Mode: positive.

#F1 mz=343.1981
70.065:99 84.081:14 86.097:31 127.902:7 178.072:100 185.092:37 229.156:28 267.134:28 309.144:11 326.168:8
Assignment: Likely formula C15H26N4O5 ([M+H]+, ion C15H27N4O5+). This scan alone may not settle the call. tR 1.3 min.
Fragment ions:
  70.065 = C4H8N+
  84.081 = C5H10N+
  86.097 = C5H12N+
  185.092 = C8H13N2O3+ (C7H14N2O2 lost)
  229.156 = C11H21N2O3+ (C4H6N2O2 lost)
  267.134 = C13H19N2O4+ (C2H8N2O lost)

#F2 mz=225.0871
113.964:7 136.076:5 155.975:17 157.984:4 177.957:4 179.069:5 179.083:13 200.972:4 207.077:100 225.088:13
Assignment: Likely formula C10H12N2O4 ([M+H]+, ion C10H13N2O4+). This scan alone may not settle the call. tR 1.4 min.
Fragment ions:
  136.076 = C8H10NO+ (C2H3NO3 lost)
  207.077 = C10H11N2O3+ (H2O lost)
  225.088 = precursor

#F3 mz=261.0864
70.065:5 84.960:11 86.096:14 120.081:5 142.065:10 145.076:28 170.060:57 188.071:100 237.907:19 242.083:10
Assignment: [M+H]+ of C13H12N2O4, probably O=C(O)C1Cc2c([nH]c3ccccc23)C(C(=O)O)N1. tR 1.4 min.
Fragment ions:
  70.065 = C4H8N+ (C9H5NO4 lost)
  120.081 = C8H10N+ (C5H3NO4 lost)
  142.065 = C10H8N+ (C3H5NO4 lost)
  145.076 = C9H9N2+ (C4H4O4 lost)
  170.060 = C11H8NO+ (C2H5NO3 lost)
  188.071 = C11H10NO2+ (C2H3NO2 lost)
Ranked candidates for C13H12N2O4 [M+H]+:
  O=C(O)C1Cc2c([nH]c3ccccc23)C(C(=O)O)N1 (70%)
  none of these (30%)

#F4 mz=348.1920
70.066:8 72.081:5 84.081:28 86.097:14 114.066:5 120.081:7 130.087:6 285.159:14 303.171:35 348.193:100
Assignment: Ion formula probably C18H26N3O4+. This ion alone may not settle the call. tR 1.4 min.
Fragment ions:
  70.066 = C4H8N+
  72.081 = C4H10N+
  84.081 = C5H10N+
  86.097 = C5H12N+
  114.066 = C4H8N3O+
  120.081 = C8H10N+
  130.087 = C6H12NO2+
  285.159 = C17H21N2O2+ (CH5NO2 lost)
  303.171 = C17H23N2O3+ (CH3NO lost)
  348.193 = precursor

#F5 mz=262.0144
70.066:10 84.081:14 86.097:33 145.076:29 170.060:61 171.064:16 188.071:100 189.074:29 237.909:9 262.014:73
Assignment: No confident match or formula. tR 1.5 min.

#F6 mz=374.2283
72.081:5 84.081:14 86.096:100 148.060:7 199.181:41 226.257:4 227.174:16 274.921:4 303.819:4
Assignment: [M+H]+ of C17H31N3O6; a weak lead is Ile-Ile-Glu, CCC(C)C(N)C(=O)NC(C(=O)NC(CCC(=O)O)C(=O)O)C(C)CC or something close to it. tR 1.5 min.
Fragment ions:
  72.081 = C4H10N+
  84.081 = C5H10N+
  86.096 = C5H12N+
  148.060 = C5H10NO4+
  199.181 = C11H23N2O+ (C6H9NO5 lost)
Ranked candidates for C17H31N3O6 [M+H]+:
  Ile-Ile-Glu, CCC(C)C(N)C(=O)NC(C(=O)NC(CCC(=O)O)C(=O)O)C(C)CC (16%)
  Leu-Leu-Glu, CC(C)CC(N)C(=O)NC(CC(C)C)C(=O)NC(CCC(=O)O)C(=O)O (10%)
  Ile-Leu-Glu, CCC(C)C(N)C(=O)NC(CC(C)C)C(=O)NC(CCC(=O)O)C(=O)O (7%)
  Leu-Ile-Glu, CCC(C)C(NC(=O)C(N)CC(C)C)C(=O)NC(CCC(=O)O)C(=O)O (5%)
  none of these (62%)

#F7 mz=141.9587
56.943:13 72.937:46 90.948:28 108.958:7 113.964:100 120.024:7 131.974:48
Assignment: Likely inorganic or metal-containing ion. tR 1.5 min.

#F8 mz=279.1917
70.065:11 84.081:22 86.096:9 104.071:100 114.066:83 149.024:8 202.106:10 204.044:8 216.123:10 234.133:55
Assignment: Losses from the precursor: C2H7N to 234.133. Small ions: 114.066 C4H8N3O+, 104.071 C4H10NO2+, 86.096 C5H12N+, 84.081 C5H10N+, 70.065 C4H8N+. Often a marker: 84.081 (lysine or pipecolate immonium); isomers are possible. tR 1.6 min.

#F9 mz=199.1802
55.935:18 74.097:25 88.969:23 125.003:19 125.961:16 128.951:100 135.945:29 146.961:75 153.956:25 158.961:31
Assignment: Likely formula C11H22N2O ([M+H]+, ion C11H23N2O+). Much of the strong signal is not assigned to this ion. tR 1.7 min.

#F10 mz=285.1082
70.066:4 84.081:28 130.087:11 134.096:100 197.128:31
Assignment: Formula candidates: C12H17N2O6+ (score 0.86, explains 90%). If right, neutral C12H16N2O6, [M+H]+. Assuming C12H17N2O6+: fragments: 197.128 C10H17N2O2+, 134.096 C9H12N+, 130.087 C6H12NO2+, 84.081 C5H10N+, 70.066 C4H8N+. tR 1.7 min.

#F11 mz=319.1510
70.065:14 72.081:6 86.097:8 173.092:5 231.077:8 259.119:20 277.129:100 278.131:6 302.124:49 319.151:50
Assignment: Ion formula probably C14H19N6O3+. This scan alone may not settle the call. tR 1.7 min.
Fragment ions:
  70.065 = C4H8N+
  72.081 = C4H10N+
  86.097 = C5H12N+
  173.092 = C7H13N2O3+ (C7H6N4 lost)
  231.077 = C12H11N2O3+ (C2H8N4 lost)
  259.119 = C13H15N4O2+ (CH4N2O lost)
  277.129 = C13H17N4O3+ (CH2N2 lost)
  302.124 = C14H16N5O3+ (NH3 lost)
  319.151 = precursor

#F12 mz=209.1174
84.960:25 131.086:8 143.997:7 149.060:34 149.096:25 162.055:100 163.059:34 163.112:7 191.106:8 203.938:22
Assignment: The ion is C12H17O3+. This ion alone may not settle the call. Much of the strong signal is not assigned to this ion. tR 1.7 min.

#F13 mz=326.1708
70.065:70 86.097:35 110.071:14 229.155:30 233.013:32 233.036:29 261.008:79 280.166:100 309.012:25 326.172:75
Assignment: Likely formula C15H23N3O5 ([M+H]+, ion C15H24N3O5+). This scan alone may not settle the call. tR 1.8 min.
Fragment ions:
  70.065 = C4H8N+
  86.097 = C5H12N+
  110.071 = C5H8N3+
  229.155 = C11H21N2O3+ (C4H3NO2 lost)
  280.166 = C14H22N3O3+ (CH2O2 lost)
  326.172 = precursor

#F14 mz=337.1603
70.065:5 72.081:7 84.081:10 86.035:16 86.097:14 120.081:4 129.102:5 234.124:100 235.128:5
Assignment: Likely metal adduct ion. tR 1.8 min.

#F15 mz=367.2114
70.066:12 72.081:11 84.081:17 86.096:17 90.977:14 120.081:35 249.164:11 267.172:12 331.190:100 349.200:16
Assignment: Losses from the precursor: 2 H2O to 331.190. Small ions: 120.081 C8H10N+, 86.096 C5H12N+, 84.081 C5H10N+, 72.081 C4H10N+, 70.066 C4H8N+. Often a marker: 120.081 (phenylalanine immonium), 86.096 (leucine or isoleucine immonium), 84.081 (lysine or pipecolate immonium); isomers are possible. tR 1.8 min.

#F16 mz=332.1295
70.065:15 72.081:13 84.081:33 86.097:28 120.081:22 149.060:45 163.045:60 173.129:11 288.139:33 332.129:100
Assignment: Ion formula probably C16H23NNaO3S+. This ion alone may not settle the call. tR 1.9 min.
Fragment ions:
  70.065 = C4H8N+
  72.081 = C4H10N+
  84.081 = C5H10N+
  86.097 = C5H12N+
  120.081 = C8H10N+
  149.060 = C9H9O2+ (C7H14NNaOS lost)
  163.045 = C9H9NS+•
  288.139 = C15H23NNaOS+ (CO2 lost)
  332.129 = precursor

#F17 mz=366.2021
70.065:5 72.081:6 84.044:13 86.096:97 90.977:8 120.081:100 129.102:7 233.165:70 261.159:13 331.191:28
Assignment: [M+H]+ of C18H27N3O5; a weak lead is Phe-Leu-Ser, CC(C)CC(NC(=O)C(N)Cc1ccccc1)C(=O)NC(CO)C(=O)O or something close to it. Class: Polypeptides. tR 1.9 min.
Fragment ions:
  70.065 = C4H8N+
  72.081 = C4H10N+
  84.044 = C4H6NO+
  86.096 = C5H12N+
  120.081 = C8H10N+
  129.102 = C6H13N2O+
  233.165 = C14H21N2O+ (C4H7NO4 lost)
  261.159 = C15H21N2O2+ (C3H7NO3 lost)
  331.191 = C18H25N3O3+•
Ranked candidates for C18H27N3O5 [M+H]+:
  Phe-Ile-Ser, CCC(C)C(NC(=O)C(N)Cc1ccccc1)C(=O)NC(CO)C(=O)O (17%)
  Phe-Leu-Ser, CC(C)CC(NC(=O)C(N)Cc1ccccc1)C(=O)NC(CO)C(=O)O (17%)
  Leu-Phe-Ser, CC(C)CC(N)C(=O)NC(Cc1ccccc1)C(=O)NC(CO)C(=O)O (3%)
  none of these (63%)

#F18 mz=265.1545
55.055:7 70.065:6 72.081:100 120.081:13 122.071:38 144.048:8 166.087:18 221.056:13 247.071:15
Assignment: [M+H]+ of C14H20N2O3; probably Valylphenylalanine, CC(C)C(N)C(=O)NC(Cc1ccccc1)C(=O)O or a near isomer. Class: Carboxylic acids and derivatives. tR 2.0 min.
Fragment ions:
  55.055 = C4H7+
  70.065 = C4H8N+ (C10H13NO3 lost)
  72.081 = C4H10N+ (C10H11NO3 lost)
  120.081 = C8H10N+ (C6H11NO3 lost)
  166.087 = C9H12NO2+ (C5H9NO lost)
Ranked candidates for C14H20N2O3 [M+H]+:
  Valylphenylalanine, CC(C)C(N)C(=O)NC(Cc1ccccc1)C(=O)O (78%)
  none of these (22%)

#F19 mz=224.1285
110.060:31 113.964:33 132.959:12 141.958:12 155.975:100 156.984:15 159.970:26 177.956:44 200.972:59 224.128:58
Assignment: Ion formula probably C12H18NO3+. This scan alone may not settle the call. Much of the strong signal is not assigned to this ion. tR 2.0 min.

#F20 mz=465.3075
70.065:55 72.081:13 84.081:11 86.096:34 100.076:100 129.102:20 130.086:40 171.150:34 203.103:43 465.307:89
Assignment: Likely formula C24H40N4O5 ([M+H]+, ion C24H41N4O5+). tR 2.1 min.
Fragment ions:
  70.065 = C4H8N+
  72.081 = C4H10N+
  84.081 = C5H10N+
  86.096 = C5H12N+
  100.076 = C5H10NO+
  129.102 = C6H13N2O+
  130.086 = C6H12NO2+
  171.150 = C9H19N2O+
  203.103 = C8H15N2O4+
  465.307 = precursor
Ranked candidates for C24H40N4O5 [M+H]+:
  CC(=O)NCCCNCCCCN(CCCNC(=O)C(C)O)C(=O)CCc1ccc(O)cc1 (in silico) (11%)
  none of these (89%)

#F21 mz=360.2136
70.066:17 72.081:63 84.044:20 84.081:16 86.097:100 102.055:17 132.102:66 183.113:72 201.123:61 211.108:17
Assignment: [M+H]+ of C16H29N3O6; a weak lead is Glu-Val-Leu, CC(C)CC(NC(=O)C(NC(=O)C(N)CCC(=O)O)C(C)C)C(=O)O or something close to it. tR 2.1 min.
Fragment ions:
  70.066 = C4H8N+
  72.081 = C4H10N+
  84.044 = C4H6NO+
  84.081 = C5H10N+
  86.097 = C5H12N+
  102.055 = C4H8NO2+
  132.102 = C6H14NO2+
  183.113 = C9H15N2O2+ (C7H15NO4 lost)
  201.123 = C9H17N2O3+ (C7H13NO3 lost)
  211.108 = C10H15N2O3+ (C6H15NO3 lost)
Ranked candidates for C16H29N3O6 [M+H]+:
  Glu-Val-Leu, CC(C)CC(NC(=O)C(NC(=O)C(N)CCC(=O)O)C(C)C)C(=O)O (36%)
  Glu-Val-Ile, CCC(C)C(NC(=O)C(NC(=O)C(N)CCC(=O)O)C(C)C)C(=O)O (5%)
  none of these (59%)

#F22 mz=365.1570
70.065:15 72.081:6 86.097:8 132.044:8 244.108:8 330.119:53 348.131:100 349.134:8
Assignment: The ion is C15H21N6O5+. This scan alone may not settle the call. tR 2.1 min.
Fragment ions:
  70.065 = C4H8N+
  72.081 = C4H10N+
  86.097 = C5H12N+
  132.044 = C8H6NO+
  244.108 = C13H14N3O2+ (C2H7N3O3 lost)
  330.119 = C15H16N5O4+ (H2O + NH3 lost)
  348.131 = C15H18N5O5+ (NH3 lost)

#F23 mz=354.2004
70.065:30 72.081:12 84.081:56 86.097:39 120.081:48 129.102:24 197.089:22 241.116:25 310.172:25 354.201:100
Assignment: Likely formula C15H29N3O5 ([M+Na]+, ion C15H29N3NaO5+). tR 2.1 min.
Fragment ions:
  70.065 = C4H8N+
  72.081 = C4H10N+
  84.081 = C5H10N+
  86.097 = C5H12N+
  120.081 = C8H10N+
  129.102 = C6H13N2O+
  197.089 = C7H14N2NaO3+ (C8H15NO2 lost)
  241.116 = C9H18N2NaO4+ (C6H11NO lost)
  354.201 = precursor

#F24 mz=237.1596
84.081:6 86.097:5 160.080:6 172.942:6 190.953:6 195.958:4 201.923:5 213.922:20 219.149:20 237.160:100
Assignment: Ion formula probably C13H21N2O2+. tR 2.1 min.

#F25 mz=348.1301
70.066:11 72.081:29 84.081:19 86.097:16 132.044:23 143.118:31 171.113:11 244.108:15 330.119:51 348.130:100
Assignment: Ion formula probably C15H18N5O5+. This ion alone may not settle the call. tR 2.1 min.
Fragment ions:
  70.066 = C4H8N+
  72.081 = C4H10N+
  84.081 = C5H10N+
  86.097 = C5H12N+
  132.044 = C8H6NO+
  244.108 = C13H14N3O2+ (C2H4N2O3 lost)
  330.119 = C15H16N5O4+ (H2O lost)
  348.130 = precursor

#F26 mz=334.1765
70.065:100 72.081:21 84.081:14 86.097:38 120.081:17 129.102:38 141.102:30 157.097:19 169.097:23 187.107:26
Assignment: Ion formula probably C17H24N3O4+. tR 2.1 min.
Fragment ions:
  70.065 = C4H8N+
  72.081 = C4H10N+
  84.081 = C5H10N+
  86.097 = C5H12N+
  120.081 = C8H10N+
  129.102 = C6H13N2O+
  141.102 = C7H13N2O+ (C10H11NO3 lost)
  157.097 = C7H13N2O2+ (C10H11NO2 lost)
  169.097 = C8H13N2O2+ (C9H11NO2 lost)
  187.107 = C8H15N2O3+ (C9H9NO lost)

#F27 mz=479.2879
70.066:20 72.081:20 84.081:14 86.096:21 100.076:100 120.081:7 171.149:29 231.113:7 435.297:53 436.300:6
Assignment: Losses from the precursor: CO2 to 435.297. Small ions: 120.081 C8H10N+, 100.076 C5H10NO+, 86.096 C5H12N+, 84.081 C5H10N+, 72.081 C4H10N+, 70.066 C4H8N+. Often a marker: 86.096 (leucine or isoleucine immonium), 70.066 (proline immonium); isomers are possible. tR 2.1 min.

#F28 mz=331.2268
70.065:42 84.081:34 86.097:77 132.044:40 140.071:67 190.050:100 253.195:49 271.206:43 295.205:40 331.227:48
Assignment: Losses from the precursor: 2 H2O to 295.205, C2H4O2 to 271.206. Small ions: 86.097 C5H12N+, 84.081 C5H10N+, 70.065 C4H8N+. Often a marker: 86.097 (leucine or isoleucine immonium), 84.081 (lysine or pipecolate immonium), 70.065 (proline immonium); isomers are possible. tR 2.2 min.

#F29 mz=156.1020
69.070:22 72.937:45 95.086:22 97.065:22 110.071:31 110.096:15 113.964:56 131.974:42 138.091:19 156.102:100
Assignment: The ion is C8H14NO2+. tR 2.2 min.

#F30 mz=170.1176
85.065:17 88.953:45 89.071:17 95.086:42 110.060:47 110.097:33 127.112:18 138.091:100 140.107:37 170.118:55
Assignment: Likely formula C9H15NO2 ([M+H]+, ion C9H16NO2+). tR 2.2 min.
Fragment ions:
  85.065 = C5H9O+ (C4H7NO lost)
  95.086 = C7H11+ (C2H5NO2 lost)
  110.060 = C6H8NO+ (C3H8O lost)
  110.097 = C7H12N+ (C2H4O2 lost)
  127.112 = C8H15O+ (HNCO lost)
  138.091 = C8H12NO+ (CH4O lost)
  140.107 = C8H14NO+ (CH2O lost)
  170.118 = precursor

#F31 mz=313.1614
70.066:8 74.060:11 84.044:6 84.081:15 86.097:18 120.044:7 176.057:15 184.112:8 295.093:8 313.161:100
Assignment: Small ions: 86.097 C5H12N+, 84.081 C5H10N+, 84.044 C4H6NO+, 74.060 C3H8NO+, 70.066 C4H8N+. Often a marker: 86.097 (leucine or isoleucine immonium), 84.081 (lysine or pipecolate immonium), 84.044 (glutamate or glutamine fragment); isomers are possible. tR 2.2 min.

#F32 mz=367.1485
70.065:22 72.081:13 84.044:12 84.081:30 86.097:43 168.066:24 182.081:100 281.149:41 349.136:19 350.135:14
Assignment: Ion formula probably C17H23N2O7+. tR 2.2 min.
Fragment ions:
  70.065 = C4H8N+
  72.081 = C4H10N+
  84.044 = C4H6NO+
  84.081 = C5H10N+
  86.097 = C5H12N+
  168.066 = C8H10NO3+ (C9H13NO4 lost)
  182.081 = C9H12NO3+ (C8H11NO4 lost)
  281.149 = C14H21N2O4+ (C3H2O3 lost)

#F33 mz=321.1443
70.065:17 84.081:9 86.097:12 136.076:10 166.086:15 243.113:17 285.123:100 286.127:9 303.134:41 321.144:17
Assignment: [M+H]+ of C16H20N2O5; a weak lead is Cc1ncc(CO)c(Cc2nc(C)c(O)c(CO)c2CO)c1O or something close to it. tR 2.3 min.
Fragment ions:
  70.065 = C4H8N+
  84.081 = C5H10N+
  86.097 = C5H12N+
  136.076 = C8H10NO+ (C8H11NO4 lost)
  166.086 = C9H12NO2+ (C7H9NO3 lost)
  243.113 = C14H15N2O2+ (C2H6O3 lost)
  285.123 = C16H17N2O3+ (2 H2O lost)
  303.134 = C16H19N2O4+ (H2O lost)
  321.144 = precursor
Ranked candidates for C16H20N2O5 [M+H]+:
  Cc1ncc(CO)c(Cc2nc(C)c(O)c(CO)c2CO)c1O (33%)
  CC1=C(O)C(=CO)C(CO)=CN1Cc1cnc(C)c(O)c1CO (13%)
  Cc1ncc(CO)c(CO)c1Oc1c(C)ncc(CO)c1CO (8%)
  Cc1ncc(Cc2nc(C)c(O)c(CO)c2CO)c(CO)c1O (4%)
  Cc1ncc(COCc2c(CO)cnc(C)c2O)c(CO)c1O (3%)
  none of these (39%)

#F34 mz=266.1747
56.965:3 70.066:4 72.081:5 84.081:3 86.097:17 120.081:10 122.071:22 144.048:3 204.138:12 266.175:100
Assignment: The ion is C15H24NO3+. tR 2.3 min.
Fragment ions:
  70.066 = C4H8N+ (C11H16O3 lost)
  72.081 = C4H10N+ (C11H14O3 lost)
  84.081 = C5H10N+ (C10H14O3 lost)
  86.097 = C5H12N+ (C10H12O3 lost)
  120.081 = C8H10N+ (C7H14O3 lost)
  204.138 = C13H18NO+ (C2H6O2 lost)
  266.175 = precursor
Ranked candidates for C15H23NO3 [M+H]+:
  oxprenolol, C=CCOc1ccccc1OCC(O)CNC(C)C (21%)
  none of these (79%)
